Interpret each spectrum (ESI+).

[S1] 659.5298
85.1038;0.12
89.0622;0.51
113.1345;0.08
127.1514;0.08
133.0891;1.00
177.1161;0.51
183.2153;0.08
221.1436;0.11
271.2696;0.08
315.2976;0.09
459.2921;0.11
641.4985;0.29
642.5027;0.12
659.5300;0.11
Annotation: Tentative composition C39H72NaO6+. The call may need more than this one scan. Much of the strong signal is not assigned to this ion. Eluted at 7.3 min.

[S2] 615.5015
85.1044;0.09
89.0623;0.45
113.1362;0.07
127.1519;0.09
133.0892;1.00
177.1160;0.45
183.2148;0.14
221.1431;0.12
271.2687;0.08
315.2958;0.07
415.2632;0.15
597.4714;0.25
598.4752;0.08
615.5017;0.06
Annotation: Tentative composition C37H68NaO5+. The call may need more than this one scan. Much of the strong signal is not assigned to this ion. Eluted at 7.4 min.

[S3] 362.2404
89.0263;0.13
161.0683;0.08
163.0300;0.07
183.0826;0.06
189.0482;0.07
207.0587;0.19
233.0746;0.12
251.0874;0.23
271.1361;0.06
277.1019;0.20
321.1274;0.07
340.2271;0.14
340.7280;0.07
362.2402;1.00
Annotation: Likely calcium adduct ion: CaC17H39N2OCl+. Confidence 0.65. Eluted at 7.5 min.

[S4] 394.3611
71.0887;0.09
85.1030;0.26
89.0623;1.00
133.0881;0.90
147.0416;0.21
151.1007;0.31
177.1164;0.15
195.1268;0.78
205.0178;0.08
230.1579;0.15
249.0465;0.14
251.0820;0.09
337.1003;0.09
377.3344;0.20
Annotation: Neutral losses: NH3 to 377.3344. Low-mass fragments fit 85.1030 C6H13+. Eluted at 7.5 min.

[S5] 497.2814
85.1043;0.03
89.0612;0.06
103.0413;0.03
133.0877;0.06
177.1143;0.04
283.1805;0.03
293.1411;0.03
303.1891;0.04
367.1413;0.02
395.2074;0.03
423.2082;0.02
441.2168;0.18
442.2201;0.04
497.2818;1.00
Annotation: Neutral losses: C4H8 to 441.2168. Low-mass fragments fit 89.0612 C4H9O2+. Eluted at 7.7 min.

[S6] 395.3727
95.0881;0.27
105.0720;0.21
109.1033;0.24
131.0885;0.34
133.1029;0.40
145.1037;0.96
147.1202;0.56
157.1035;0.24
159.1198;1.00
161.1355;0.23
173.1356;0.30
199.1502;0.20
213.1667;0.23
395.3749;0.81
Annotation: Low-mass fragments fit 109.1033 C8H13+. Eluted at 7.8 min.

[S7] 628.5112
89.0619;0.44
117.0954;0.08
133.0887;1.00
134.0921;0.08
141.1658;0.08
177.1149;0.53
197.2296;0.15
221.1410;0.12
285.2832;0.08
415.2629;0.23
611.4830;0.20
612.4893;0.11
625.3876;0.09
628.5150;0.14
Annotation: Neutral losses: NH3 to 611.4830. Low-mass fragments fit 141.1658 C10H21+. Eluted at 7.8 min.

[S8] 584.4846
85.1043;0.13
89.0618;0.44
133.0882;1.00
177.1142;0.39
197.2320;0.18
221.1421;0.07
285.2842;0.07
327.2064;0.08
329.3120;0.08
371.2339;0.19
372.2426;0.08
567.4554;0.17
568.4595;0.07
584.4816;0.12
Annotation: Tentative composition C34H66NO6+. The call may need more than this one scan. Confidence 0.57. Eluted at 7.9 min.
Assigned peaks: 372.2426 C19H34NO6+

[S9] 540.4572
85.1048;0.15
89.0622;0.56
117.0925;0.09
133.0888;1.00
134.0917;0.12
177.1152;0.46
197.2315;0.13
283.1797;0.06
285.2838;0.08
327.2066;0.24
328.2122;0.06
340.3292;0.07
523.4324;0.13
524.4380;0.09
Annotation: Tentative composition C32H62NO5+. A better scan would help confirm this. Confidence 0.68. Eluted at 7.9 min.
Assigned peaks: 524.4380 C31H58NO5+ loss of CH4; 523.4324 C32H59O5+ loss of NH3; 117.0925 C6H13O2+

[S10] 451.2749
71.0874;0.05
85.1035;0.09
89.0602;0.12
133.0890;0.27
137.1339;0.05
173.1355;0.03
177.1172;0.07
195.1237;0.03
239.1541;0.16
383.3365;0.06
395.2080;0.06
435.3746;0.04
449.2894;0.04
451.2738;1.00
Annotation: Low-mass fragments fit 137.1339 C10H17+, 89.0602 C4H9O2+, 71.0874 C5H11+. Eluted at 7.9 min.

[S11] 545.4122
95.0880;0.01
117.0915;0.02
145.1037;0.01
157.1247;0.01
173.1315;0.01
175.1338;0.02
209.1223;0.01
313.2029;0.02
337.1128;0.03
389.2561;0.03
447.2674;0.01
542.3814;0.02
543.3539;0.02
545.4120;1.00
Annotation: Tentative composition C32H58NaO5+. Another ion of the same compound would help confirm this. Eluted at 7.9 min.

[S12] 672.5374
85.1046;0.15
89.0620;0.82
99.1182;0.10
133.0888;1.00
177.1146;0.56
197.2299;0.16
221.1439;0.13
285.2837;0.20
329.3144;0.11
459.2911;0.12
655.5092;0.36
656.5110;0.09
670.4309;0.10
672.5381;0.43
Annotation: Tentative composition C38H74NO8+. A better scan would help confirm this. Confidence 0.73. Eluted at 8.0 min.
Assigned peaks: 672.5381 precursor; 655.5092 C38H71O8+ loss of NH3; 459.2911 C24H43O8+; 99.1182 C7H15+

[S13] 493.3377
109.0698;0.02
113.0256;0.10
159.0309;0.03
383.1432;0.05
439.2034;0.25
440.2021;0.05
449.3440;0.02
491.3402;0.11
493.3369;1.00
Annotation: Tentative composition C29H46N2NaO3+. Another ion of the same compound would help confirm this. Eluted at 8.1 min.

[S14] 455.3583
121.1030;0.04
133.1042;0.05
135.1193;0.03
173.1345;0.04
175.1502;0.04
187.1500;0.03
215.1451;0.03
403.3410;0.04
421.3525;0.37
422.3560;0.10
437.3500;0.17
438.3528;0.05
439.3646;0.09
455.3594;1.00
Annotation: Neutral losses: H2O to 437.3500. Low-mass fragments fit 121.1030 C9H13+. Ranked ion formulas (unconfirmed): C27H51O3S+, score 0.14. Eluted at 8.1 min.

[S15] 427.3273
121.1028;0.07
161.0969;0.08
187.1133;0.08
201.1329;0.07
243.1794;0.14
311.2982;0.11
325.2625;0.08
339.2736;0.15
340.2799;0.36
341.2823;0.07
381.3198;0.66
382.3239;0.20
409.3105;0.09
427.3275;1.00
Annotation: Neutral losses: CH2O2 to 381.3198. Low-mass fragments fit 121.1028 C9H13+. Ranked ion formulas (unconfirmed): C25H47O3S+, score 0.17. Eluted at 8.1 min.

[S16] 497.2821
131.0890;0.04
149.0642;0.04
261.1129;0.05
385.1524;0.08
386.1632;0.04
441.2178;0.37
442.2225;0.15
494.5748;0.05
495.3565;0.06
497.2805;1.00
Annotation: [M+Na]+ of C28H43O4P; best candidate, uncertain: bis(2,4-ditert-butylphenyl) hydrogen phosphate, CC(C)(C)c1ccc(OP(=O)(O)Oc2ccc(C(C)(C)C)cc2C(C)(C)C)c(C(C)(C)C)c1. Class: Organic phosphoric acids and derivatives. Another ion of the same compound would help confirm this. Confidence 0.51. Eluted at 8.2 min.
Assigned peaks: 497.2805 precursor; 441.2178 C24H35NaO4P+ loss of C4H8; 385.1524 C20H27NaO4P+ loss of C8H16

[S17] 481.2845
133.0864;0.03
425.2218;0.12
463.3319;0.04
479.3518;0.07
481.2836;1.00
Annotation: Tentative composition C32H37N2O2+. A better scan would help confirm this. Eluted at 8.3 min.

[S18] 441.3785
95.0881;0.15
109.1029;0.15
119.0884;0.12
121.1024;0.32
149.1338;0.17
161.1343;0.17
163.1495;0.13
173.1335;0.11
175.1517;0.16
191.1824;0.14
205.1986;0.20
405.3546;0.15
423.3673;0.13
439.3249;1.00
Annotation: Ion formula C30H49O2+; adduct and structure open. A better scan would help confirm this. Eluted at 8.4 min.

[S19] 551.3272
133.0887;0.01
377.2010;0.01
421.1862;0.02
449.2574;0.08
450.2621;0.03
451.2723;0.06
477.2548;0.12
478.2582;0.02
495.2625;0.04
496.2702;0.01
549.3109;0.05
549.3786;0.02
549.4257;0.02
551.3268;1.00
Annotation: C33H44FN2O4+; most likely C33H43FN2O4 as [M+H]+. No structure assigned. A better scan would help confirm this. Confidence 0.71. Eluted at 8.4 min.
Assigned peaks: 551.3268 precursor; 495.2625 C29H36FN2O4+ loss of C4H8; 477.2548 C29H34FN2O3+ loss of C4H10O; 421.1862 C26H26FO4+ loss of C7H18N2; 377.2010 C24H26FN2O+ loss of C9H18O3
Structure candidates for C33H43FN2O4 [M+H]+, most likely first: Cc1nc2c(cc(C3CCC(C)(C)CC3)n2C)c(-c2cc(F)c3c(c2C)CCCO3)c1C(OC(C)(C)C)C(=O)O: 27%; none of these: 73%

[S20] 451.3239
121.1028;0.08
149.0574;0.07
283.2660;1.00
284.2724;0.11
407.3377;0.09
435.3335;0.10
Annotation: Tentative composition C30H43O3+. A better scan would help confirm this. Confidence 0.70. Eluted at 8.5 min.
Assigned peaks: 283.2660 C18H35O2+ loss of C12H8O; 121.1028 C9H13+

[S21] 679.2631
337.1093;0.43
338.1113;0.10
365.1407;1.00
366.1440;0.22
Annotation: Ranked ion formulas (unconfirmed): C33H43O15+, score 0.33. Eluted at 8.6 min.

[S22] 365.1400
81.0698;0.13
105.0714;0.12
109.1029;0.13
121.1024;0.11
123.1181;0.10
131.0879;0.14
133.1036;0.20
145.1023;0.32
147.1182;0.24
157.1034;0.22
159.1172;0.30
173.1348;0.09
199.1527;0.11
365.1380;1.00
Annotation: Tentative composition C20H22NaO5+. A better scan would help confirm this. Confidence 0.76. Eluted at 8.8 min.
Assigned peaks: 365.1380 precursor; 173.1348 C13H17+ loss of C7H5NaO5; 159.1172 C12H15+; 157.1034 C12H13+; 147.1182 C11H15+; 145.1023 C11H13+; 123.1181 C9H15+; 121.1024 C9H13+; 109.1029 C8H13+; 105.0714 C8H9+; 81.0698 C6H9+

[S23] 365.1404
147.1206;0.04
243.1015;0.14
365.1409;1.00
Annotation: Tentative composition C20H22NaO5+. A better scan would help confirm this. Confidence 0.72. Eluted at 8.8 min.

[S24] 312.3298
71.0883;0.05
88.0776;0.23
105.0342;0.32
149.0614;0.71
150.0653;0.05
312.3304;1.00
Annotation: Ion formula C20H42NO+; adduct and structure open. A better scan would help confirm this. Eluted at 8.9 min.

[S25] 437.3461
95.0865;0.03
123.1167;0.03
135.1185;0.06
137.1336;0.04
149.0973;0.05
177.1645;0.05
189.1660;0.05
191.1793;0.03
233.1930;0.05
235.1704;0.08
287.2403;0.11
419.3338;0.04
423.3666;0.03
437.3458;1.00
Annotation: Ion formula C30H45O2+; adduct and structure open. Class: Prenol lipids. A better scan would help confirm this. Confidence 0.97. Eluted at 8.9 min.
Assigned peaks: 437.3458 precursor; 419.3338 C30H43O+ loss of H2O; 287.2403 C20H31O+ loss of C10H14O; 235.1704 C15H23O2+; 233.1930 C16H25O+; 191.1793 C14H23+; 189.1660 C14H21+; 177.1645 C13H21+; 149.0973 C10H13O+; 137.1336 C10H17+; 135.1185 C10H15+; 123.1167 C9H15+; 95.0865 C7H11+
Structure candidates for C30H44O2 [M+H]+, most likely first: CC1CCC2(C)CCC3(C)C(=CC(=O)C4C5(C)C=CC(=O)C(C)(C)C5CCC43C)C2C1C (in silico): 5%; CC1(C)CCC2(C)CCC3(C)C(=CC(=O)C4C5(C)C=CC(=O)C(C)(C)C5CCC43C)C2C1 (in silico): 5%; none of these: 90%

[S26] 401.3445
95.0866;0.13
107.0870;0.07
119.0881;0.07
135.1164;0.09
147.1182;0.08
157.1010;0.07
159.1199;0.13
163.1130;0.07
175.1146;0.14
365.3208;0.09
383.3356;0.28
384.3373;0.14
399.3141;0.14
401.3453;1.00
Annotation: Ion formula C27H45O2+; adduct and structure open. Class: Steroids and steroid derivatives. A better scan would help confirm this. Confidence 0.98. Eluted at 8.9 min.
Assigned peaks: 401.3453 precursor; 383.3356 C27H43O+ loss of H2O; 365.3208 C27H41+ loss of 2 H2O; 163.1130 C11H15O+; 157.1010 C12H13+; 147.1182 C11H15+; 135.1164 C10H15+; 107.0870 C8H11+; 95.0866 C7H11+
Structure candidates for C27H44O2 [M+H]+, most likely first: alfacalcidol, C=C1C(=CC=C2CCCC3(C)C2CCC3C(C)CCCC(C)C)CC(O)CC1O: 30%; 7-Oxocholesterol, CC(C)CCCC(C)C1CCC2C3C(=O)C=C4CC(O)CCC4(C)C3CCC12C: 7%; 25-epoxycholesterol, CC(CCC1OC1(C)C)C1CCC2C3CC=C4CC(O)CCC4(C)C3CCC12C: 6%; none of these: 57%

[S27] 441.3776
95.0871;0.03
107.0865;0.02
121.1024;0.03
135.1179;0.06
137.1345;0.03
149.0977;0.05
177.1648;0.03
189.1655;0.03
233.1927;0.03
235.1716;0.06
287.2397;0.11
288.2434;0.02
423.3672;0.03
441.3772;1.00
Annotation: C30H49O2+; most likely C30H48O2 as [M+H]+. No structure assigned. Class: Prenol lipids. A better scan would help confirm this. Confidence 0.90. Eluted at 9.0 min.
Assigned peaks: 441.3772 precursor; 423.3672 C30H47O+ loss of H2O; 287.2397 C20H31O+ loss of C10H18O; 235.1716 C15H23O2+; 233.1927 C16H25O+; 189.1655 C14H21+; 177.1648 C13H21+; 149.0977 C10H13O+; 137.1345 C10H17+; 135.1179 C10H15+; 121.1024 C9H13+; 107.0865 C8H11+; 95.0871 C7H11+
Structure candidates for C30H48O2 [M+H]+, most likely first: 11-oxo-alpha-amyrin, CC1CCC2(C)CCC3(C)C(=CC(=O)C4C5(C)CCC(O)C(C)(C)C5CCC43C)C2C1C: 26%; 11-oxo-beta-amyrin, CC1(C)CCC2(C)CCC3(C)C(=CC(=O)C4C5(C)CCC(O)C(C)(C)C5CCC43C)C2C1: 18%; none of these: 56%

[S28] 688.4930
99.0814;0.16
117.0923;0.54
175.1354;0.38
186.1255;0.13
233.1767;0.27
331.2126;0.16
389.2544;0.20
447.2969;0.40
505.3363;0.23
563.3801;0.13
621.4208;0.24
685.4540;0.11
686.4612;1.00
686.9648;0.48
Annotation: Tentative composition C37H70NO10+. Another ion of the same compound would help confirm this. Confidence 0.65. Eluted at 9.0 min.
Assigned peaks: 563.3801 C29H55O10+ loss of C8H15N; 505.3363 C26H49O9+ loss of C11H21NO; 447.2969 C23H43O8+; 389.2544 C20H37O7+; 331.2126 C17H31O6+; 233.1767 C12H25O4+; 117.0923 C6H13O2+; 99.0814 C6H11O+

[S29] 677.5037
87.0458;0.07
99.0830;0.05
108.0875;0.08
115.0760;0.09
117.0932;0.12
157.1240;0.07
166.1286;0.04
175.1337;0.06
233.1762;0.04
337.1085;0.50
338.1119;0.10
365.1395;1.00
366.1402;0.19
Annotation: Tentative composition C37H70N2NaO7+. A better scan would help confirm this. Eluted at 9.1 min.

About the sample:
Organism or sample type: Homo sapiens
Acquired on: maXis
Study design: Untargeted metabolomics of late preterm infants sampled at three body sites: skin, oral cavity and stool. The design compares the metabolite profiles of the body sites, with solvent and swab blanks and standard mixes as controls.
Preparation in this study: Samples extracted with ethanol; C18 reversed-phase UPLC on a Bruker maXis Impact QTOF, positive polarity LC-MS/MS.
Clinical group: healthy late preterm infant
Method: C18 RP-UPLC maXis Impact positive mode
Material: oral cavity swab
Accession: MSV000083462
